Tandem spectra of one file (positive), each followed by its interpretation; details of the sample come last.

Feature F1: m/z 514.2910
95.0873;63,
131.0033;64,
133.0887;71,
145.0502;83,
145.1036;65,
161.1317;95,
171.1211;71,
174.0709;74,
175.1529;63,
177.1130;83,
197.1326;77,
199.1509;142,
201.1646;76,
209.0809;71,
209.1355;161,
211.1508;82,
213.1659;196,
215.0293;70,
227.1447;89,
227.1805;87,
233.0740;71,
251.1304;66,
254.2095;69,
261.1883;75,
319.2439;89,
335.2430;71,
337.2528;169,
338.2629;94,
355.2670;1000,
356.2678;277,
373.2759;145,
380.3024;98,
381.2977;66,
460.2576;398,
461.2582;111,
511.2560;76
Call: Formula candidates: C26H44NO7S+ (100% of fragment height). Precursor loses 3 H2O to 460.2576. Small ions: 95.0873 C7H11+. RT 264 s.

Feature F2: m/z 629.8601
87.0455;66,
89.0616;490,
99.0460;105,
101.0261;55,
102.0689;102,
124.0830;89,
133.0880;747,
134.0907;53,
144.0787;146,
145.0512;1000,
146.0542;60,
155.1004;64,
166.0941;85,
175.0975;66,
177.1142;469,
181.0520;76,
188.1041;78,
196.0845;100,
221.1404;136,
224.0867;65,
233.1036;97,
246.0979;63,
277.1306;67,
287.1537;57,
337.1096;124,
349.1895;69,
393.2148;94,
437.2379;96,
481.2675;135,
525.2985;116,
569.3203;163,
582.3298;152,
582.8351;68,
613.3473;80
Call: Small ions: 89.0616 C4H9O2+, 87.0455 C4H7O2+. Commonly read as 89.0616 (polyethylene glycol unit), though other structures fit. RT 255 s.

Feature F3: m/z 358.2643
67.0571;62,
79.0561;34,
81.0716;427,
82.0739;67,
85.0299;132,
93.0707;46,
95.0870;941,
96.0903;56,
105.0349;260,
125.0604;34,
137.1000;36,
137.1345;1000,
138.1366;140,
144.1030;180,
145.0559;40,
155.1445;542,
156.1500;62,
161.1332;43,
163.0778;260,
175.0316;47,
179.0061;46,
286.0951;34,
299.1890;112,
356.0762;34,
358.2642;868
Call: Ion C19H36NO5+, likely [M+H]+ of C19H35NO5; structure open. Confidence 0.79. RT 273 s.
Peak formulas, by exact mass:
  81.0716 C6H9+
  85.0299 C4H5O2+
  93.0707 C7H9+
  95.0870 C7H11+
  105.0349 C7H5O+
  137.1345 C10H17+
  144.1030 C7H14NO2+
  155.1445 C10H19O+
  161.1332 C12H17+
  163.0778 C10H11O2+
  299.1890 C16H27O5+ loss of C3H9N
  358.2642 C19H36NO5+ precursor

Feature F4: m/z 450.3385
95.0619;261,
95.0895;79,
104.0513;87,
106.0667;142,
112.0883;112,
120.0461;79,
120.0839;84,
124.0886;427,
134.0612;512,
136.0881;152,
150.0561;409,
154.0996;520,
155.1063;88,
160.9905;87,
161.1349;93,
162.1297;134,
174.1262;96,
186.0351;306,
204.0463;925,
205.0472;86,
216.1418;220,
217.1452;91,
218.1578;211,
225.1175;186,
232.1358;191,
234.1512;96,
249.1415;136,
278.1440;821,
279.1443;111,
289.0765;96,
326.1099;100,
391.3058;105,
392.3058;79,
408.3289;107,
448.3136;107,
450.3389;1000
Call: Precursor loses C2H2O to 408.3289. Small ions: 95.0619 C5H7N2+. RT 296 s.

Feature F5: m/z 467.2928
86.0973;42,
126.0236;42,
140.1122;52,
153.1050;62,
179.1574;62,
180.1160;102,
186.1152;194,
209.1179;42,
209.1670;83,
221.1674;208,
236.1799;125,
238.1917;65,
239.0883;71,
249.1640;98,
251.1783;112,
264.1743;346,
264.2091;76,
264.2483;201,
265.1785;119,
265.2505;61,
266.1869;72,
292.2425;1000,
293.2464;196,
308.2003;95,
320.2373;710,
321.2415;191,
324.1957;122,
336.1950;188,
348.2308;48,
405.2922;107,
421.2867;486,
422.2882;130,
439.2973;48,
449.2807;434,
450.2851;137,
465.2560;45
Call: Best ion formula, uncertain: C23H39N4O6+. Confidence 0.56. RT 269 s.
Peak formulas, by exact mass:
  86.0973 C5H12N+
  186.1152 C9H16NO3+
  209.1179 C12H17O3+
  209.1670 C12H21N2O+
  221.1674 C13H21N2O+
  238.1917 C13H24N3O+
  239.0883 C19H11+
  264.1743 C14H22N3O2+
  264.2091 C15H26N3O+
  266.1869 C14H24N3O2+
  292.2425 C17H30N3O+
  320.2373 C18H30N3O2+
  348.2308 C19H30N3O3+
  405.2922 C22H37N4O3+ loss of CH2O3
  421.2867 C22H37N4O4+ loss of CH2O2
  439.2973 C22H39N4O5+ loss of CO
  449.2807 C23H37N4O5+ loss of H2O

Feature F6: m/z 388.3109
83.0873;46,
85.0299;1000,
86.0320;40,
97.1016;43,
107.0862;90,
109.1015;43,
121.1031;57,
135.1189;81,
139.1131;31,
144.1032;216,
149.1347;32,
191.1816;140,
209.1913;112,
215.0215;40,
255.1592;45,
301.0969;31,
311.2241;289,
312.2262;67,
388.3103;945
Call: A weak lead: CAR 14:0;O, C21H41NO5, [M+H]+. Confidence 0.81. RT 299 s.
Peak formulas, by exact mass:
  83.0873 C6H11+
  85.0299 C4H5O2+
  97.1016 C7H13+
  107.0862 C8H11+
  109.1015 C8H13+
  121.1031 C9H13+
  135.1189 C10H15+
  144.1032 C7H14NO2+
  191.1816 C14H23+
  209.1913 C14H25O+
  311.2241 C18H31O4+ loss of C3H11NO
  388.3103 C21H42NO5+ precursor

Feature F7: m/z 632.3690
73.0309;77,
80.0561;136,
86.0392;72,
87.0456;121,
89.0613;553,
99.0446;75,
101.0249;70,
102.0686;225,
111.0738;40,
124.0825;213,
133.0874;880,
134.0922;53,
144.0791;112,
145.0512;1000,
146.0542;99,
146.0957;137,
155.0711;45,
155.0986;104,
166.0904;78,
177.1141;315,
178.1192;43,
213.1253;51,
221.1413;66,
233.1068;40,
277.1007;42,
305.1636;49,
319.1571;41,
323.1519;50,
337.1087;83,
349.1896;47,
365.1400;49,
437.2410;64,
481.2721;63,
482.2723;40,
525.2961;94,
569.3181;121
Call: Small ions: 89.0613 C4H9O2+, 87.0456 C4H7O2+. Commonly read as 89.0613 (polyethylene glycol unit), though other structures fit. RT 256 s.

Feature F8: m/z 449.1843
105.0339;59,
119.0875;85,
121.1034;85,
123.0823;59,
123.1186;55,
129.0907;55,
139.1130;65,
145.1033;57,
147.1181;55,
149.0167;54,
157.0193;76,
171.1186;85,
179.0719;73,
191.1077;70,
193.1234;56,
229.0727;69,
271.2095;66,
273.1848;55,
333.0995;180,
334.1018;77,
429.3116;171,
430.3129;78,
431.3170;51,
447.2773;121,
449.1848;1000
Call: Best ion formula, uncertain: C21H30NaO9+. This scan alone may not settle the call. Confidence 0.70. RT 304 s.
Peak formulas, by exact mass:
  105.0339 C7H5O+
  119.0875 C9H11+
  121.1034 C9H13+
  123.0823 C8H11O+
  123.1186 C9H15+
  129.0907 C7H13O2+
  139.1130 C9H15O+
  145.1033 C11H13+
  147.1181 C11H15+
  171.1186 C13H15+
  179.0719 C10H11O3+
  191.1077 C12H15O2+
  193.1234 C12H17O2+
  229.0727 C10H13O6+
  333.0995 C15H18NaO7+
  449.1848 C21H30NaO9+ precursor

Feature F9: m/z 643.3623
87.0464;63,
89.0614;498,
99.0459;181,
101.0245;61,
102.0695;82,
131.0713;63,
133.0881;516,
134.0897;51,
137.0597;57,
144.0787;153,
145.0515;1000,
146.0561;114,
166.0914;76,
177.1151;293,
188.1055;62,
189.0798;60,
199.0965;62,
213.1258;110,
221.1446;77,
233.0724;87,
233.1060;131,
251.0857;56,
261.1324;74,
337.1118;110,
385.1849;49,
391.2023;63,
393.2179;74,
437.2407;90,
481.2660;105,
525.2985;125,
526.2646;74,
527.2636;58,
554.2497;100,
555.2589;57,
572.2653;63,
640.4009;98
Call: Small ions: 89.0614 C4H9O2+, 87.0464 C4H7O2+. Commonly read as 89.0614 (polyethylene glycol unit), though other structures fit. RT 257 s.

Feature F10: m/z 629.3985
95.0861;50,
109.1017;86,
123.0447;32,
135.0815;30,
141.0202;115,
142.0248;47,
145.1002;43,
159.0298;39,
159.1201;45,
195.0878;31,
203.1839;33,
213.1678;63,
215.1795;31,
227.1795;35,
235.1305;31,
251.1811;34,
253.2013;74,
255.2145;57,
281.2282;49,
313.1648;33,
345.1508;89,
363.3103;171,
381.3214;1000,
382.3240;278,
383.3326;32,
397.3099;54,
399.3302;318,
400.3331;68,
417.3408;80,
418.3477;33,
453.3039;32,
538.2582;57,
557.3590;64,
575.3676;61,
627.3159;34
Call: Ion C33H57O11+, likely [M+H]+ of C33H56O11; structure open. RT 299 s.

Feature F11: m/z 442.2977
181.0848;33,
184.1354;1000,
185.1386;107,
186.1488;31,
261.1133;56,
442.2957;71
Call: Best ion formula, uncertain: C22H40N3O6+. Confidence 0.55. RT 274 s.
Peak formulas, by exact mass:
  184.1354 C10H18NO2+
  442.2957 C22H40N3O6+ precursor

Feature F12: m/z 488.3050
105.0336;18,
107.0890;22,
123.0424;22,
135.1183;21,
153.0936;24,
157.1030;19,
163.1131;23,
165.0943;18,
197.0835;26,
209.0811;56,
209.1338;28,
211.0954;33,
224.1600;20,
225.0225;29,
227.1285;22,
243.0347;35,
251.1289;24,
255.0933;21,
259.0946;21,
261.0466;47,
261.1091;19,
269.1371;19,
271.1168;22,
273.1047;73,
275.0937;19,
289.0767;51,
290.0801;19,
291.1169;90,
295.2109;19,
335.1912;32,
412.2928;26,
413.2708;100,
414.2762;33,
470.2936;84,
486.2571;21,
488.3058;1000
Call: Likely glycocholic acid, CC(CCC(=O)NCC(=O)O)C1CCC2C3C(O)CC4CC(O)CCC4(C)C3CC(O)C12C (C26H43NO6, [M+Na]+). This ion alone may not settle the call. Confidence 0.83. RT 288 s.
Peak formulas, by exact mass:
  105.0336 C7H5O+
  123.0424 C5H8NaO2+
  135.1183 C10H15+
  153.0936 C9H13O2+
  157.1030 C12H13+
  163.1131 C11H15O+
  197.0835 C10H13O4+
  209.1338 C16H17+
  259.0946 C13H16NaO4+
  261.1091 C13H18NaO4+
  275.0937 C13H16NaO5+
  295.2109 C14H31O6+
  470.2936 C26H41NNaO5+ loss of H2O
  488.3058 C26H43NNaO6+ precursor

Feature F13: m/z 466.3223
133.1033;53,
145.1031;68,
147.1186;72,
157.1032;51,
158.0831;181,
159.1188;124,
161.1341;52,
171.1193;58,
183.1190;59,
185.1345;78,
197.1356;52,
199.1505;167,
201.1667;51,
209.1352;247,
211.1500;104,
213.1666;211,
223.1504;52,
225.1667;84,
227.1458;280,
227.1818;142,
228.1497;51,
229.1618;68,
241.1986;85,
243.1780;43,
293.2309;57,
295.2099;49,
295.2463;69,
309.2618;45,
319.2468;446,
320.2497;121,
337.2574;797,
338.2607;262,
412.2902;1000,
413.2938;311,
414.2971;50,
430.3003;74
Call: Tentatively glycocholic acid, CC(CCC(=O)NCC(=O)O)C1CCC2C3C(O)CC4CC(O)CCC4(C)C3CC(O)C12C (C26H43NO6, [M+H]+). Confidence 0.69. RT 286 s.
Ranked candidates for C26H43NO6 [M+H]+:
  glycocholic acid, CC(CCC(=O)NCC(=O)O)C1CCC2C3C(O)CC4CC(O)CCC4(C)C3CC(O)C12C: 69%
  CC(CCC(=O)NCC(=O)O)C1CCC2C3(O)CCC4CC(O)CCC4(C)C3CC(O)C12C: 6%
  something else: 25%
Peak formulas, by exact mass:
  133.1033 C10H13+
  145.1031 C11H13+
  147.1186 C11H15+
  157.1032 C12H13+
  158.0831 C7H12NO3+
  159.1188 C12H15+
  161.1341 C12H17+
  171.1193 C13H15+
  183.1190 C14H15+
  185.1345 C14H17+
  197.1356 C15H17+
  199.1505 C15H19+
  201.1667 C15H21+
  209.1352 C16H17+
  211.1500 C16H19+
  213.1666 C16H21+
  223.1504 C17H19+
  225.1667 C17H21+
  227.1458 C16H19O+
  227.1818 C17H23+
  229.1618 C16H21O+
  241.1986 C18H25+
  243.1780 C17H23O+
  293.2309 C15H33O5+
  295.2099 C14H31O6+
  309.2618 C23H33+
  412.2902 C26H38NO3+ loss of 3 H2O
  430.3003 C26H40NO4+ loss of 2 H2O

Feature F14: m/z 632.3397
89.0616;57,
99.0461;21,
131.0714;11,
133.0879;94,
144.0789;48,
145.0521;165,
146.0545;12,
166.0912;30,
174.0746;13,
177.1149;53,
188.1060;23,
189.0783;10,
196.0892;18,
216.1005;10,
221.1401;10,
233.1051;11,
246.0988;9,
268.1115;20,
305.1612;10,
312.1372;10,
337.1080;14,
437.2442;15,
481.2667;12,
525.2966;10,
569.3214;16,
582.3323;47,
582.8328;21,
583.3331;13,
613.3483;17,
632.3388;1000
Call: Small ions: 99.0461 C5H7O2+, 89.0616 C4H9O2+. Commonly read as 89.0616 (polyethylene glycol unit), though other structures fit. RT 255 s.

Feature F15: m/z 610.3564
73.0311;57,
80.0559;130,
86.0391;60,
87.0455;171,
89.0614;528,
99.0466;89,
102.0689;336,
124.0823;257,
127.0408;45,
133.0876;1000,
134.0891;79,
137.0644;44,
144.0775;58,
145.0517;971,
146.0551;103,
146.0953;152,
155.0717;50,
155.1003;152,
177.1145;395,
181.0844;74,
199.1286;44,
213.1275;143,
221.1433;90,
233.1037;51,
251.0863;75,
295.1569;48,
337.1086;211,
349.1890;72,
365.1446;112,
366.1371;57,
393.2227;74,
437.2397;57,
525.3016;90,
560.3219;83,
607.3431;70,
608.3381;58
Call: Small ions: 89.0614 C4H9O2+, 87.0455 C4H7O2+. Commonly read as 89.0614 (polyethylene glycol unit), though other structures fit. RT 255 s.

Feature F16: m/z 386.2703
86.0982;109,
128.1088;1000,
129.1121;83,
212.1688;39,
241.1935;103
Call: Ion C19H36N3O5+, likely [M+H]+ of C19H35N3O5; structure open. Confidence 0.74. RT 259 s.
Peak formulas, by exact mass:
  86.0982 C5H12N+
  128.1088 C7H14NO+

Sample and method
Species: Homo sapiens
Acquired on: maXis
Clinical group: preterm infant
Method: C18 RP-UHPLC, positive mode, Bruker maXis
Material: milk feed
Study: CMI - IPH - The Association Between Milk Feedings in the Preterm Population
